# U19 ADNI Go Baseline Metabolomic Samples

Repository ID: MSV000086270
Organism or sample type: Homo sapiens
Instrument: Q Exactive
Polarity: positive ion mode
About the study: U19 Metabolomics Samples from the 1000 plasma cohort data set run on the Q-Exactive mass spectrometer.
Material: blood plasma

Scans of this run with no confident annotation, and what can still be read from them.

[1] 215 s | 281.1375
[(83.0859, 100) (C6H11+), (55.0549, 60) (C4H7+), (82.9452, 18), (281.1373, 16) (C15H21O5+ (precursor)), (129.0907, 13) (C7H13O2+), (135.0437, 13) (C8H7O2+), (84.0892, 10), (90.9769, 8), (263.1269, 7) (C15H19O4+ loss of H2O), (235.1319, 6) (C14H19O3+ loss of CH2O2), (80.9481, 4), (144.9271, 4), (111.0804, 4), (217.1933, 3), (97.1017, 3), (200.2010, 3)]
-> [M+H]+ of C15H20O5; a weak lead is 3-(4-carboxy-4-methylpentoxy)-4-methylbenzoic acid, Cc1ccc(C(=O)O)cc1OCCCC(C)(C)C(=O)O or something close to it. Likely class: Benzene and substituted derivatives.
Structure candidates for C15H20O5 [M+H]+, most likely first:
3-(4-carboxy-4-methylpentoxy)-4-methylbenzoic acid, Cc1ccc(C(=O)O)cc1OCCCC(C)(C)C(=O)O: 41%
other: 59%

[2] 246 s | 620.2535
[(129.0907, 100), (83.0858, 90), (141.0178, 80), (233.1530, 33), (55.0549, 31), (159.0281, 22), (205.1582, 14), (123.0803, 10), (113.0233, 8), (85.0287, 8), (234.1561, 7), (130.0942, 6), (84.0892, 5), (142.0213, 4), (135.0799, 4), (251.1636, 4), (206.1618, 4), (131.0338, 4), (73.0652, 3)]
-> Candidate ion formulas, none certain: C27H42NO15+, score 0.77. Top candidate: [M+NH4]+ of C27H38O15. If C27H42NO15+: peaks explained: 251.1636 C15H23O3+, 233.1530 C15H21O2+, 205.1582 C14H21O+, 159.0281 C6H7O5+, 141.0178 C6H5O4+, 135.0799 C9H11O+, 129.0907 C7H13O2+, 123.0803 C8H11O+, 113.0233 C5H5O3+, 85.0287 C4H5O2+, 83.0858 C6H11+, 55.0549 C4H7+.

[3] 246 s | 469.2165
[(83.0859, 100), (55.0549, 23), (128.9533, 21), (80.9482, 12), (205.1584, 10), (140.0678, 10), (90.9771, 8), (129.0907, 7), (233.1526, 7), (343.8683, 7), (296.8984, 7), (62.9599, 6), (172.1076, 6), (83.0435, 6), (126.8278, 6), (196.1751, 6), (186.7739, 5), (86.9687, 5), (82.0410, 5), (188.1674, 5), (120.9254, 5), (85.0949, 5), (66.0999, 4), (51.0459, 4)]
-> Candidate ion formulas, none certain: C22H33N2O9+, score 0.09. Low-mass fragments fit 172.1076 C7H14N3O2+, 129.0907 C7H13O2+, 83.0859 C6H11+.

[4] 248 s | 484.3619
[(395.2930, 100) (C27H39O2+ loss of H11NO4), (413.3032, 46), (396.2966, 34), (89.0600, 13), (414.3069, 12), (81.0702, 11) (C6H9+), (145.1008, 10) (C11H13+), (157.1008, 9) (C12H13+), (90.9768, 9), (211.1481, 8) (C16H19+), (95.0859, 7) (C7H11+), (239.1781, 7), (335.3930, 7), (159.1165, 7) (C12H15+), (164.9090, 6), (144.9267, 6), (302.8215, 6), (52.9302, 6), (401.0061, 6), (64.0025, 5)]
-> [M+NH4]+ of C27H46O6; probably CC(CCCC(C)C1CCC2C3C(O)CC4CC(O)C(O)CC4(C)C3CC(O)C12C)C(=O)O or a near isomer. Likely class: Steroids and steroid derivatives.
Structure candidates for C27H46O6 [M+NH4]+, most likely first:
CC(CCCC(C)C1CCC2C3C(O)CC4CC(O)C(O)CC4(C)C3CC(O)C12C)C(=O)O: 22%
CC(CCCC(C)C1CCC2C3C(O)C(O)C4CC(O)CCC4(C)C3CC(O)C12C)C(=O)O: 8%
other: 70%

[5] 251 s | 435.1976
[(273.1451, 100) (C15H22NaO3+), (435.1979, 61) (C21H32NaO8+ (precursor)), (185.0417, 23) (C6H10NaO5+), (274.1487, 22), (90.9769, 20), (96.9220, 16), (311.1220, 14), (128.9534, 11), (149.0231, 10) (C8H5O3+), (80.9482, 8), (402.3948, 6), (220.9339, 6), (128.0262, 5), (197.9515, 5), (111.0804, 5) (C7H11O+), (76.9726, 5), (62.9822, 5), (127.9741, 5), (52.9538, 4)]
-> C21H32NaO8+; most likely C21H32O8 as [M+Na]+. No structure assigned.

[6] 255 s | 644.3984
[(415.3192, 100) (C27H43O3+), (416.3227, 32), (161.1319, 14) (C12H17+), (397.3093, 14), (141.0179, 14) (C6H5O4+), (95.0857, 12) (C7H11+), (215.1789, 12) (C16H23+), (135.1164, 11) (C10H15+), (189.1633, 10) (C14H21+), (109.1011, 10) (C8H13+), (147.1164, 9) (C11H15+), (121.1011, 9) (C9H13+), (81.0702, 9) (C6H9+), (175.1476, 9) (C13H19+), (149.1320, 8) (C11H17+), (201.1630, 8) (C15H21+), (203.1790, 8) (C15H23+), (163.1475, 7) (C12H19+), (243.2099, 7) (C18H27+), (107.0856, 6) (C8H11+), (257.2255, 6) (C19H29+), (398.3120, 5), (133.1009, 5) (C10H13+), (305.2094, 5), (253.1794, 5) (C15H25O3+), (229.1945, 4) (C17H25+), (265.1790, 4) (C16H25O3+), (129.0543, 4) (C6H9O3+)]
-> C33H58NO11+; most likely C33H54O11 as [M+NH4]+. No structure assigned. Likely class: Steroids and steroid derivatives.

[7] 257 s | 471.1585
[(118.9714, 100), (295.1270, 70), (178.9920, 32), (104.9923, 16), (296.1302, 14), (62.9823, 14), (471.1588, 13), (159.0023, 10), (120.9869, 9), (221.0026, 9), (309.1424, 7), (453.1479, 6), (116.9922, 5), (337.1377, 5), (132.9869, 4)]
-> Candidate ion formulas, none certain: C22H32O7PS+, score 0.09. Mass differences fit C6H8O6 to 295.1270.

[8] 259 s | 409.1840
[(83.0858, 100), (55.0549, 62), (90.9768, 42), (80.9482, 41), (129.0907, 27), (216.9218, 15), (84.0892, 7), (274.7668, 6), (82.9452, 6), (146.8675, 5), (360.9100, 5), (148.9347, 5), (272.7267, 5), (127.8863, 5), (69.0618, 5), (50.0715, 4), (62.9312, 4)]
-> Low-mass fragments fit 129.0907 C7H13O2+, 83.0858 C6H11+.

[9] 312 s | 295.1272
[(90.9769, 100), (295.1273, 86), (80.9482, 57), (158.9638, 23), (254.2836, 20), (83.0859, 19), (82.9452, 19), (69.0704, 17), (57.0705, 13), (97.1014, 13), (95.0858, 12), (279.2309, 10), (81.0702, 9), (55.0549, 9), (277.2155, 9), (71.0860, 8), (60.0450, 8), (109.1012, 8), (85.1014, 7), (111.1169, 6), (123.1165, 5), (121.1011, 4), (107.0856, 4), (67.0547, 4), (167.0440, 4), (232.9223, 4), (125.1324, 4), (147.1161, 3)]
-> Low-mass fragments fit 111.1169 C8H15+, 109.1012 C8H13+, 97.1014 C7H13+, 95.0858 C7H11+, 85.1014 C6H13+, 83.0859 C6H11+, 81.0702 C6H9+.
